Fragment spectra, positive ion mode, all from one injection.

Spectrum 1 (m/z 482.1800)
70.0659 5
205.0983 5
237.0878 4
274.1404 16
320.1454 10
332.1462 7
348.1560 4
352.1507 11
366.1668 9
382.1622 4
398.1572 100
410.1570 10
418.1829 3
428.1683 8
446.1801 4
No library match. Ranked ion formulas (unconfirmed): C18H32N3O10S+ 0.10. Retention time: 1.7 min.

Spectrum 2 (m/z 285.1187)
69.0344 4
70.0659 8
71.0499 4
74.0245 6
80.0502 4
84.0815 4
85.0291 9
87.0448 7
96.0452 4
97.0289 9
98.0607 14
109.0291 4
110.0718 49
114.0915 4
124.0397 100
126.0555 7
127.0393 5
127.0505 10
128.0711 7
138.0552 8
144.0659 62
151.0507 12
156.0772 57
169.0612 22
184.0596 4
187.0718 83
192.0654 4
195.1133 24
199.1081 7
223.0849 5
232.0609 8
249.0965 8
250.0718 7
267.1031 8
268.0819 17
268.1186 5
Tentative composition C11H17N4O5+. Another ion of the same compound would help confirm this. Confidence 0.56. Retention time: 1.7 min.
Peak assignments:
70.0659 C4H8N+
71.0499 C4H7O+
74.0245 C2H4NO2+
80.0502 C5H6N+
85.0291 C4H5O2+
87.0448 C4H7O2+
97.0289 C5H5O2+
98.0607 C5H8NO+
109.0291 C6H5O2+
110.0718 C5H8N3+
114.0915 C6H12NO+
124.0397 C6H6NO2+
126.0555 C6H8NO2+
127.0393 C6H7O3+
127.0505 C5H7N2O2+
128.0711 C6H10NO2+
138.0552 C7H8NO2+
144.0659 C6H10NO3+
151.0507 C7H7N2O2+
156.0772 C6H10N3O2+
169.0612 C7H9N2O3+
187.0718 C7H11N2O4+ (loss of C4H6N2O)
195.1133 C10H15N2O2+ (loss of CH2N2O3)
199.1081 C9H15N2O3+ (loss of C2H2N2O2)

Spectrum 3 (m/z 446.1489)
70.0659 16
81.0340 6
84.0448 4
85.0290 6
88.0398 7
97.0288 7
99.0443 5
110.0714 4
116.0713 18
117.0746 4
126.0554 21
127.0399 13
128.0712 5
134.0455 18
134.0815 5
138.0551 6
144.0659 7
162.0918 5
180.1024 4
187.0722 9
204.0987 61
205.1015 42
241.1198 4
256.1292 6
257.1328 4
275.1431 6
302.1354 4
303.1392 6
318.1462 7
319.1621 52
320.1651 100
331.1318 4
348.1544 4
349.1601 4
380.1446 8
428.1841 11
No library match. No formula scored well. By mass alone: 144.0659 C6H10NO3+, 138.0551 C7H8NO2+, 128.0712 C6H10NO2+, 127.0399 C6H7O3+, 126.0554 C6H8NO2+, 116.0713 C5H10NO2+, 99.0443 C5H7O2+, 97.0288 C5H5O2+, 88.0398 C3H6NO2+, 85.0290 C4H5O2+, 81.0340 C5H5O+, 70.0659 C4H8N+. Often a marker: 70.0659 (proline immonium); isomers are possible. Retention time: 1.7 min.

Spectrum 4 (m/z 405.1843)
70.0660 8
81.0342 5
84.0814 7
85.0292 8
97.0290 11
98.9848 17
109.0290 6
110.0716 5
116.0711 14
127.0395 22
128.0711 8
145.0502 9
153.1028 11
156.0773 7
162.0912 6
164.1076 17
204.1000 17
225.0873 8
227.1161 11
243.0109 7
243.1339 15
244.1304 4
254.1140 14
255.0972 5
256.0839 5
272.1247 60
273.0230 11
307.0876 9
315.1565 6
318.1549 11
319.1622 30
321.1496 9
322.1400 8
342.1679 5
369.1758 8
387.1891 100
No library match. No formula scored well. Losses from the precursor: C6H10O5 to 243.1339. By mass alone: 164.1076 C10H14NO+, 156.0773 C6H10N3O2+, 153.1028 C8H13N2O+, 145.0502 C6H9O4+, 128.0711 C6H10NO2+, 127.0395 C6H7O3+, 116.0711 C5H10NO2+, 109.0290 C6H5O2+, 97.0290 C5H5O2+, 85.0292 C4H5O2+, 84.0814 C5H10N+. Retention time: 1.6 min.

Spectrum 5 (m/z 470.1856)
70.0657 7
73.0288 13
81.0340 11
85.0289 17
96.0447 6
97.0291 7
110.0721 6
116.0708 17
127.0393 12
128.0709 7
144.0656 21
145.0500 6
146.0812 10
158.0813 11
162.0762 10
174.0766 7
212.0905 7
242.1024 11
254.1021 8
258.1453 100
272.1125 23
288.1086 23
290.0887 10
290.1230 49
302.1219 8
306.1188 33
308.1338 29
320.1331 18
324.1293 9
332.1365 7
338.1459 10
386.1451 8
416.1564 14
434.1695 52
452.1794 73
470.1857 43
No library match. No formula scored well. Losses from the precursor: 3 H2O to 416.1564, C6H10O5 to 308.1338, C6H12O6 to 290.1230, C12H20O10 to 146.0812. By mass alone: 158.0813 C7H12NO3+, 145.0500 C6H9O4+, 144.0656 C6H10NO3+, 128.0709 C6H10NO2+, 127.0393 C6H7O3+, 116.0708 C5H10NO2+, 110.0721 C5H8N3+, 97.0291 C5H5O2+, 96.0447 C5H6NO+, 85.0289 C4H5O2+, 81.0340 C5H5O+, 73.0288 C3H5O2+, 70.0657 C4H8N+. Retention time: 1.6 min.

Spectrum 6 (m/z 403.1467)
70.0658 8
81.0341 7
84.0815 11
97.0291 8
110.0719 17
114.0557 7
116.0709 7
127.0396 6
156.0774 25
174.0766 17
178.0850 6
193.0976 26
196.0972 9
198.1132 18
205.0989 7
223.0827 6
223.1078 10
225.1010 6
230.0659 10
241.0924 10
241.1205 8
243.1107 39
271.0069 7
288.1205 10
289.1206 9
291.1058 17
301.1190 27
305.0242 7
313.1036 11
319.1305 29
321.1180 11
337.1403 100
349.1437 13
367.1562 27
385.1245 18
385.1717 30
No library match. No formula scored well. By mass alone: 156.0774 C6H10N3O2+, 127.0396 C6H7O3+, 116.0709 C5H10NO2+, 114.0557 C5H8NO2+, 110.0719 C5H8N3+, 97.0291 C5H5O2+, 84.0815 C5H10N+, 81.0341 C5H5O+, 70.0658 C4H8N+. Often a marker: 110.0719 (histidine immonium); isomers are possible. Retention time: 1.7 min.

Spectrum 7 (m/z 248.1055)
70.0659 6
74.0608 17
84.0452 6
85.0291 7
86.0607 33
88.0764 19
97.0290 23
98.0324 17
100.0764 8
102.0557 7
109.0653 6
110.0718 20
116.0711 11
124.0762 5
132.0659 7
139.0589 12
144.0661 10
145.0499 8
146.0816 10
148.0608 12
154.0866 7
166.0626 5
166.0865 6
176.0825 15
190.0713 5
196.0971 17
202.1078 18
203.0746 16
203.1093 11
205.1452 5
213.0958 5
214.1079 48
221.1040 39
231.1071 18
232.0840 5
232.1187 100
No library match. No formula scored well. By mass alone: 154.0866 C8H12NO2+, 146.0816 C6H12NO3+, 144.0661 C6H10NO3+, 132.0659 C5H10NO3+, 116.0711 C5H10NO2+, 110.0718 C5H8N3+, 109.0653 C7H9O+, 102.0557 C4H8NO2+, 100.0764 C5H10NO+, 97.0290 C5H5O2+, 88.0764 C4H10NO+, 86.0607 C4H8NO+, 85.0291 C4H5O2+, 84.0452 C4H6NO+, 74.0608 C3H8NO+, 70.0659 C4H8N+. Often a marker: 110.0718 (histidine immonium); isomers are possible. Retention time: 1.7 min.

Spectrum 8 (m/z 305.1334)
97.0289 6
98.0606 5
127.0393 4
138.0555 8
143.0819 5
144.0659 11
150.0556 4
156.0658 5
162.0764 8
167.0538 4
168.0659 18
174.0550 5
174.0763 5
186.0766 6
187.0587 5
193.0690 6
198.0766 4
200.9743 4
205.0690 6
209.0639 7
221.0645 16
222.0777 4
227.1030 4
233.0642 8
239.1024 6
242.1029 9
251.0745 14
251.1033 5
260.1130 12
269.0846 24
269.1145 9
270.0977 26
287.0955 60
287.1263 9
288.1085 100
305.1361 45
Tentative composition C12H21N2O7+. This scan alone may not settle the call. Confidence 0.68. Retention time: 1.5 min.
Peak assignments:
97.0289 C5H5O2+
98.0606 C5H8NO+
127.0393 C6H7O3+
138.0555 C7H8NO2+
143.0819 C6H11N2O2+
144.0659 C6H10NO3+
150.0556 C8H8NO2+
156.0658 C7H10NO3+
162.0764 C6H12NO4+
168.0659 C8H10NO3+
174.0550 C10H8NO2+
174.0763 C7H12NO4+
186.0766 C8H12NO4+
198.0766 C9H12NO4+
222.0777 C11H12NO4+ (loss of CH9NO3)
227.1030 C10H15N2O4+ (loss of C2H6O3)
242.1029 C11H16NO5+ (loss of CH5NO2)
251.1033 C12H15N2O4+ (loss of 3 H2O)
260.1130 C11H18NO6+ (loss of CH3NO)
269.1145 C12H17N2O5+ (loss of 2 H2O)
270.0977 C12H16NO6+ (loss of H2O + NH3)
288.1085 C12H18NO7+ (loss of NH3)
305.1361 C12H21N2O7+ (precursor)

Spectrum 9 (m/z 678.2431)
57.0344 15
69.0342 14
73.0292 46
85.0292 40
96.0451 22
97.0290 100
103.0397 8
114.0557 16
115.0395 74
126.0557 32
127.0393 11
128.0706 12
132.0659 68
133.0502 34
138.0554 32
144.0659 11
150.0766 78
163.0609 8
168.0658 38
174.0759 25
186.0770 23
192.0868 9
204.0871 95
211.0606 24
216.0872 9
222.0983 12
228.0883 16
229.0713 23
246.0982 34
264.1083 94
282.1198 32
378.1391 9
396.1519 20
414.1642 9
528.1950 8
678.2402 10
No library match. Ranked ion formulas (unconfirmed): C25H44NO20+ 0.50. By mass alone: 168.0658 C8H10NO3+, 163.0609 C6H11O5+, 150.0766 C5H12NO4+, 144.0659 C6H10NO3+, 138.0554 C7H8NO2+, 133.0502 C5H9O4+, 132.0659 C5H10NO3+, 128.0706 C6H10NO2+, 127.0393 C6H7O3+, 126.0557 C6H8NO2+, 115.0395 C5H7O3+, 114.0557 C5H8NO2+, 103.0397 C4H7O3+, 97.0290 C5H5O2+, 96.0451 C5H6NO+, 85.0292 C4H5O2+, 73.0292 C3H5O2+, 69.0342 C4H5O+. Retention time: 1.6 min.

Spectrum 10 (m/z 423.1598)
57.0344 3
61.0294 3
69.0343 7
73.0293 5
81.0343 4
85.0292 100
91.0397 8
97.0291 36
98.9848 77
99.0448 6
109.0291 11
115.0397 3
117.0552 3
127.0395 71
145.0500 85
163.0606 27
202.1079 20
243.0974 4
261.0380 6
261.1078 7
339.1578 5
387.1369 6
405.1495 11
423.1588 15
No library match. No formula scored well. By mass alone: 163.0606 C6H11O5+, 145.0500 C6H9O4+, 127.0395 C6H7O3+, 109.0291 C6H5O2+, 99.0448 C5H7O2+, 97.0291 C5H5O2+, 91.0397 C3H7O3+, 85.0292 C4H5O2+, 69.0343 C4H5O+. Often a marker: 163.0606 (hexose oxonium); isomers are possible. Retention time: 1.6 min.

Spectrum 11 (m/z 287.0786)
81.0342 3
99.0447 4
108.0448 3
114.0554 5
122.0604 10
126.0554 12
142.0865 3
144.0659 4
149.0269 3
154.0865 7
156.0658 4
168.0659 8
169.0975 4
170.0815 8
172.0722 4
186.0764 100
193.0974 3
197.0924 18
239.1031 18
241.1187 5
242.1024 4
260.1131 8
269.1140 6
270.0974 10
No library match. Ranked ion formulas (unconfirmed): C11H16N2O5P+ 0.22. By mass alone: 170.0815 C8H12NO3+, 168.0659 C8H10NO3+, 154.0865 C8H12NO2+, 126.0554 C6H8NO2+, 122.0604 C7H8NO+. Retention time: 1.6 min.

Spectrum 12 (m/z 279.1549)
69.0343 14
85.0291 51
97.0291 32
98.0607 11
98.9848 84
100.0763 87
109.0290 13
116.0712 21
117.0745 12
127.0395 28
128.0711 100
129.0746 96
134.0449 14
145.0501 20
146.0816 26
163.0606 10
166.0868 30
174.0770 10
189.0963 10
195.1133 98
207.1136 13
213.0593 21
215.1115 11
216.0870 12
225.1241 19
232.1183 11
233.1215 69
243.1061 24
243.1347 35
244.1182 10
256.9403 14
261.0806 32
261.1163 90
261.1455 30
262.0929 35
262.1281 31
Tentative composition C11H23N2O6+. Confidence 0.78. Retention time: 1.6 min.
Peak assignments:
69.0343 C4H5O+
85.0291 C4H5O2+
97.0291 C5H5O2+
98.0607 C5H8NO+
100.0763 C5H10NO+
109.0290 C6H5O2+
116.0712 C5H10NO2+
127.0395 C6H7O3+
128.0711 C6H10NO2+
134.0449 C4H8NO4+
145.0501 C6H9O4+
146.0816 C6H12NO3+
163.0606 C6H11O5+
166.0868 C9H12NO2+
174.0770 C7H12NO4+
195.1133 C10H15N2O2+ (loss of CH8O4)
207.1136 C11H15N2O2+ (loss of H8O4)
216.0870 C9H14NO5+ (loss of C2H9NO)
225.1241 C11H17N2O3+ (loss of 3 H2O)
232.1183 C10H18NO5+ (loss of CH5NO)
243.1347 C11H19N2O4+ (loss of 2 H2O)
244.1182 C11H18NO5+ (loss of H2O + NH3)
261.1455 C11H21N2O5+ (loss of H2O)

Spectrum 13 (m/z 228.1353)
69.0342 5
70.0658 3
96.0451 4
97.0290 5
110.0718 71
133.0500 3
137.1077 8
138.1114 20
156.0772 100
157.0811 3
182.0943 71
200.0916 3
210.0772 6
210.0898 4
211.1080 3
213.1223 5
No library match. No formula scored well. Losses from the precursor: C2H6O to 182.0943. By mass alone: 156.0772 C6H10N3O2+, 137.1077 C8H13N2+, 110.0718 C5H8N3+. Often a marker: 110.0718 (histidine immonium); isomers are possible. Retention time: 1.7 min.

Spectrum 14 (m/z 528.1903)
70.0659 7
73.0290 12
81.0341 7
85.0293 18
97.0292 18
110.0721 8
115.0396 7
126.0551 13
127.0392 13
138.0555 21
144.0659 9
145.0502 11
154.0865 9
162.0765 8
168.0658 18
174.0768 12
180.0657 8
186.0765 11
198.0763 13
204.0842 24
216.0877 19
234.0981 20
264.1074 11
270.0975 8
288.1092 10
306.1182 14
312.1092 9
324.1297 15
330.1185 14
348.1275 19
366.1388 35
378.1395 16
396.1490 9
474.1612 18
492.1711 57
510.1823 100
Tentative composition C20H34NO15+. This scan alone may not settle the call. Confidence 0.77. Retention time: 1.7 min.
Peak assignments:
70.0659 C4H8N+
73.0290 C3H5O2+
81.0341 C5H5O+
85.0293 C4H5O2+
97.0292 C5H5O2+
115.0396 C5H7O3+
126.0551 C6H8NO2+
127.0392 C6H7O3+
138.0555 C7H8NO2+
144.0659 C6H10NO3+
145.0502 C6H9O4+
154.0865 C8H12NO2+
162.0765 C6H12NO4+
168.0658 C8H10NO3+
174.0768 C7H12NO4+
180.0657 C9H10NO3+
186.0765 C8H12NO4+
198.0763 C9H12NO4+
216.0877 C9H14NO5+
234.0981 C9H16NO6+
270.0975 C12H16NO6+
288.1092 C12H18NO7+
324.1297 C12H22NO9+
474.1612 C20H28NO12+ (loss of 3 H2O)
510.1823 C20H32NO14+ (loss of H2O)

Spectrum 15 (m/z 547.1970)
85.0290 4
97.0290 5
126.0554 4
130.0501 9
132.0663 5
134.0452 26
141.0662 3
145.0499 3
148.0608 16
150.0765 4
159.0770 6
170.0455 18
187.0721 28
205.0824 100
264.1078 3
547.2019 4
Tentative composition C19H35N2O16+. Another ion of the same compound would help confirm this. Confidence 0.68. Retention time: 1.5 min.
Peak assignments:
85.0290 C4H5O2+
97.0290 C5H5O2+
130.0501 C5H8NO3+
132.0663 C5H10NO3+
134.0452 C4H8NO4+
148.0608 C5H10NO4+
159.0770 C6H11N2O3+
170.0455 C7H8NO4+
187.0721 C7H11N2O4+
205.0824 C7H13N2O5+
547.2019 C19H35N2O16+ (precursor)

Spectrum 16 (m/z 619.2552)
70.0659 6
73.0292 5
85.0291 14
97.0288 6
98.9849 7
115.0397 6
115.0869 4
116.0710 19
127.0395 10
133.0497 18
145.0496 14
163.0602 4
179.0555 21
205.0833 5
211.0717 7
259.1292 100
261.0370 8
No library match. No formula scored well. By mass alone: 127.0395 C6H7O3+, 116.0710 C5H10NO2+, 115.0397 C5H7O3+, 97.0288 C5H5O2+, 85.0291 C4H5O2+, 73.0292 C3H5O2+, 70.0659 C4H8N+. Retention time: 1.6 min.

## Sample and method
Source given for the study: cereal vinegar sediment (food)
MS platform: Q Exactive HF-X
Preparation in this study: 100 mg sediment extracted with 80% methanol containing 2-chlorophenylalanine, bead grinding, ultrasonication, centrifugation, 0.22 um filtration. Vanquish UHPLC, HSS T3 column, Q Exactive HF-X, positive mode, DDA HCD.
Extract: 80% methanol
Material: cereal vinegar sediment
Method: positive mode, HSS T3, Q Exactive HF-X
Study: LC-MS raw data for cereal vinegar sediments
